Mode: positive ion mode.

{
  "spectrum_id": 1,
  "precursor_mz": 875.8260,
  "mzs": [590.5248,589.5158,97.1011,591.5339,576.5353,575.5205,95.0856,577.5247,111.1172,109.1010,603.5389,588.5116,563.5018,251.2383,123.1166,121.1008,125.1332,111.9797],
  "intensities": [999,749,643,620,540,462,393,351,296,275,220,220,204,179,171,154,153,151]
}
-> Ion formula probably C56H108NO5+. What was isolated is the M+1 isotope of that ion. It comes off at 21.4 min. Collision energy 30.

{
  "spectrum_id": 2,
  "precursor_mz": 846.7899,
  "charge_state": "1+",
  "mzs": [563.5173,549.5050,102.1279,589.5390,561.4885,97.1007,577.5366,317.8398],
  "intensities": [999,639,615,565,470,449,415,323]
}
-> Ion formula probably C54H104NO5+. A better scan would help confirm this. Some main peaks are unassigned, so the spectrum may be mixed. It comes off at 21.4 min. Collision energy 30.

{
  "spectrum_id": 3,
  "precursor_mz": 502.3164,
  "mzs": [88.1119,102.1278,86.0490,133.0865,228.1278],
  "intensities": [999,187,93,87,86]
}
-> Small ions: 102.1278 C6H16N+, 88.1119 C5H14N+. No formula scored well. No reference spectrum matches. It comes off at 21.4 min. Collision energy 30.

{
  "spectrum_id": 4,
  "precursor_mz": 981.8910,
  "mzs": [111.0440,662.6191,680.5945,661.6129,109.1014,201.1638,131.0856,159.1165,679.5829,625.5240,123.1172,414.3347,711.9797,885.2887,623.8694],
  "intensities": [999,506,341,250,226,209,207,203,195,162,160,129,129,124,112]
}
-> [M+NH4]+ of C60H114O8; a weak lead is CCCCCCCCCCCCCCCCCC(=O)OCC(O)C1OCC(OC(=O)CCCCCCCCCCCCCCCCC)C1OC(=O)CCCCCCCCCCCCCCCCC or something close to it. What was isolated is the M+1 isotope of that ion. The spectrum may be mixed. It comes off at 21.4 min. Collision energy 30.

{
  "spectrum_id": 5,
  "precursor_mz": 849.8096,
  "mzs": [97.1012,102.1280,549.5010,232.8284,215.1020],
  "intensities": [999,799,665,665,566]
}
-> Ion formula probably C54H106NO5+. What was isolated is the M+1 isotope of that ion. It comes off at 21.4 min. Collision energy 30.

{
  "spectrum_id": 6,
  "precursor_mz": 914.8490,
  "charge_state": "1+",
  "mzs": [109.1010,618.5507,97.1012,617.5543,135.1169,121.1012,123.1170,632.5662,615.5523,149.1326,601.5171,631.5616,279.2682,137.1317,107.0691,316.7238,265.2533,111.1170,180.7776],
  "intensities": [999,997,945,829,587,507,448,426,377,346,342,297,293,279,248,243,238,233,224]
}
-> Small ions: 135.1169 C10H15+, 109.1010 C8H13+, 97.1012 C7H13+. No formula scored well. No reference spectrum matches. It comes off at 21.4 min. Collision energy 30.

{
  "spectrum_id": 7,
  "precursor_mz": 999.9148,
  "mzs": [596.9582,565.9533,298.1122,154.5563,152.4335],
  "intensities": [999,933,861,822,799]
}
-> Ion formula probably C64H120NO6+. What was isolated is the M+1 isotope of that ion. It comes off at 21.4 min. Collision energy 30.

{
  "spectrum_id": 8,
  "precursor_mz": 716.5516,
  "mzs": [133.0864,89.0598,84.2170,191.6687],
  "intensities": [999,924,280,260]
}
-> Ion formula probably C36H78NO12+. It comes off at 21.4 min. Collision energy 30.
Ranked candidates for C36H74O12 [M+NH4]+: CCCCCCCCCCCCCCOCCOCCOCCOCCOCCOCCOCCOCCOCCOCCOCCO, p=0.30; other, p=0.70

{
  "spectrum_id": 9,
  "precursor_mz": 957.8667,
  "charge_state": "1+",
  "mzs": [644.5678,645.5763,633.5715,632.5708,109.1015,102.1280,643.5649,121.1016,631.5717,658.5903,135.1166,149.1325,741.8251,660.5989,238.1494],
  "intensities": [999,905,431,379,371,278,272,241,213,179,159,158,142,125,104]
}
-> The ion is C61H114NO6+. What was isolated is the M+1 isotope of that ion. It comes off at 21.4 min. Collision energy 30.

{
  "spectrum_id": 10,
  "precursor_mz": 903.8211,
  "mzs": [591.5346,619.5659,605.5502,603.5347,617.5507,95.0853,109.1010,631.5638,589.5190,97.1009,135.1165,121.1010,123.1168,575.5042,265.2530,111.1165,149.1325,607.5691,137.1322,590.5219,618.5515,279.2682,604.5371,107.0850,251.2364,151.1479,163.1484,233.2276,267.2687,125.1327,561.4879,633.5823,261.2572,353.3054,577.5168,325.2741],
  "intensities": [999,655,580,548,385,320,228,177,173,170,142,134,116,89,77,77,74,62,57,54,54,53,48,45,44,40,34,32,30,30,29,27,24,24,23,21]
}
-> Ion formula probably C57H108NO6+. It comes off at 21.4 min. Collision energy 30.

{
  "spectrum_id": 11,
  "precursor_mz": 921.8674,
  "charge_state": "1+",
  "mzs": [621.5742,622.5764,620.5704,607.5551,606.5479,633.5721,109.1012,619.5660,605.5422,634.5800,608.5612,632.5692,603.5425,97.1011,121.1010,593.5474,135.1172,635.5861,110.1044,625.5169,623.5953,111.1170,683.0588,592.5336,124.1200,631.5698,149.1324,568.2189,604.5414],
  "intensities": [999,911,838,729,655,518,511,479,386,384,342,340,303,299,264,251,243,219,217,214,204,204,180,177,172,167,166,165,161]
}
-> Ion formula probably C58H114NO6+. What was isolated is the M+1 isotope of that ion. It comes off at 21.4 min. Collision energy 30.

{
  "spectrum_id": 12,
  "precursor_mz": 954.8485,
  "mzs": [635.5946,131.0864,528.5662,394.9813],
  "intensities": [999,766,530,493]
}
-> Ion formula probably C61H112NO6+. It comes off at 21.4 min. Collision energy 30.

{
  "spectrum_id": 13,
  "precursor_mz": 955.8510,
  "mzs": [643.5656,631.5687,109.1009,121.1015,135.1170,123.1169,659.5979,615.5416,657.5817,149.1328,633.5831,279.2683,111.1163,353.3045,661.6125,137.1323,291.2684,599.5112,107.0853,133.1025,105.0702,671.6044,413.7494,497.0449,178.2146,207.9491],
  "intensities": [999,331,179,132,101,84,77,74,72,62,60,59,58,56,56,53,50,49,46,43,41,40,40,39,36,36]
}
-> Ion formula probably C61H112NO6+. It comes off at 21.4 min. Collision energy 30.

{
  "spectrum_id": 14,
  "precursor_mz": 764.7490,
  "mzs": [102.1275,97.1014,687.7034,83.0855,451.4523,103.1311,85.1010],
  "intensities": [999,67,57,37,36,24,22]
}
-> Small ions: 102.1275 C6H16N+, 97.1014 C7H13+. No formula scored well. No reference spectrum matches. The spectrum may be mixed. It comes off at 21.4 min. Collision energy 30.

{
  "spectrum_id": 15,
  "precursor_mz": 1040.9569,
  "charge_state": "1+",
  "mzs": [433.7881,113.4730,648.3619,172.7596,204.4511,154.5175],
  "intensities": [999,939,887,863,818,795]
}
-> Ion formula probably C67H126NO6+. A better scan would help confirm this. Some main peaks are unassigned, so the spectrum may be mixed. It comes off at 21.4 min. Collision energy 30.

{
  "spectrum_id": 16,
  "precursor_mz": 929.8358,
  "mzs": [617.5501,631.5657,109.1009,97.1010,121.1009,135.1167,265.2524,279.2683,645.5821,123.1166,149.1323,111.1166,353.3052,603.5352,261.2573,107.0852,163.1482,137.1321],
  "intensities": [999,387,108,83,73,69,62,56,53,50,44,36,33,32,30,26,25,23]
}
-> Ion formula probably C59H110NO6+. The spectrum may be mixed. It comes off at 21.4 min. Collision energy 30.

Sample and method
Organism: Caenorhabditis elegans
Instrument: Thermo Orbitrap ID-X Tribrid
Run details: medium: NGM plates with OP50, 51 mM NaCl; method: positive mode lipidomics, C18; time: day 1 adult; material: whole worms (day 1 adults); genotype: osm-8(dr170) ptr-23(dr180) double mutant; chromatography: Reversed phase; Thermo Accucore Vanquish C18+ UHPLC (100 x 2.1mm, 1.5um)
Study: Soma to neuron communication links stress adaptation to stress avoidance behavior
